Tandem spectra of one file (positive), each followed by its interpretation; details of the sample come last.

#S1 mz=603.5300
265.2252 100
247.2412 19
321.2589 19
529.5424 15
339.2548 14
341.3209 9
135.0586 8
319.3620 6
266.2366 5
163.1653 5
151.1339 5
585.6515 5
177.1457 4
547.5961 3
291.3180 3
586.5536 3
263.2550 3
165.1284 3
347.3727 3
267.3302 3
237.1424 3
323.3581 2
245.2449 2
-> Tentative composition C39H71O4+. A better scan would help confirm this. Retention 72.3 min.

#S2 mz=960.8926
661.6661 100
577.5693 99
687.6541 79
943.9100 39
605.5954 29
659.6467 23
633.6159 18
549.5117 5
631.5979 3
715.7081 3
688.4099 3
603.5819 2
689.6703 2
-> Composition C61H118NO6+; not identified further. A better scan would help confirm this. Retention 72.4 min.

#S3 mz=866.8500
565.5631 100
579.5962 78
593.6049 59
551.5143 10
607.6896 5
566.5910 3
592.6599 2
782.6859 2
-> Tentative composition C55H112NO5+. A better scan would help confirm this. Retention 72.5 min.

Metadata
Sample origin: Homo sapiens
Acquired on: LTQ Orbitrap Velos
Preparation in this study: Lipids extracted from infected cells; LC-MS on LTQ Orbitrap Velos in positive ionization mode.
Dose: MOI 5
Material: cells
Method: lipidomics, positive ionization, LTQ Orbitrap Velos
Strain: 2B4
Time: 72 h post-infection
Treatment: icSARS-CoV infection
Dataset: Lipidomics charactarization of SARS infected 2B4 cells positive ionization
Tags: proteomics
